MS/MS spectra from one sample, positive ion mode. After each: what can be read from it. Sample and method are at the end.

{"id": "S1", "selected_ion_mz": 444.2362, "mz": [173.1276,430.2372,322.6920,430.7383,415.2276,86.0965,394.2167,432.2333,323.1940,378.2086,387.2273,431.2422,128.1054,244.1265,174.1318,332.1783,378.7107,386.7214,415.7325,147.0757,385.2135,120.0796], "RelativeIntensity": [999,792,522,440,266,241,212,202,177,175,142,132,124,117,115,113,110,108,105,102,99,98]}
By mass alone: 147.0757 C5H11N2O3+, 86.0965 C5H12N+. Possible markers: 86.0965 (leucine or isoleucine immonium). Eluted at 3.8 min.

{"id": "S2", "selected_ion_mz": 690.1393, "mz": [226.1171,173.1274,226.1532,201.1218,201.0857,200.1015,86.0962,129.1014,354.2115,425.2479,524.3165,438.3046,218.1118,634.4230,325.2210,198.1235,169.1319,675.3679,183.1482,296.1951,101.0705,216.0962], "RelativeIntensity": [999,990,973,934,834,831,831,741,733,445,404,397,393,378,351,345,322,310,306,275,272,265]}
By mass alone: 101.0705 C4H9N2O+, 86.0962 C5H12N+. Possible markers: 86.0962 (leucine or isoleucine immonium). Eluted at 3.8 min.

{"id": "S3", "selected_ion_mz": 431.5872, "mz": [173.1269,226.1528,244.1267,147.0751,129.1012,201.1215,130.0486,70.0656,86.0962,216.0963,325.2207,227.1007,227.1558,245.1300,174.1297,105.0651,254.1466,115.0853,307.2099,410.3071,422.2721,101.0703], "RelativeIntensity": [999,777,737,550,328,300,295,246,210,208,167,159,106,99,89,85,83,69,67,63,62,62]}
By mass alone: 105.0651 C3H9N2O2+, 101.0703 C4H9N2O+, 86.0962 C5H12N+, 70.0656 C4H8N+. Possible markers: 86.0962 (leucine or isoleucine immonium), 70.0656 (proline immonium). Eluted at 3.8 min.

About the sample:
Source given for the study: food metagenome
MS platform: maXis
Material: Cheese_sheep_soft
Extract: ethanol-water (19:1)
Method: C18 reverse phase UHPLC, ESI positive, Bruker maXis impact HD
Setting: solid material, frozen
Project: GFOP - Food - Beverage - Data set 1
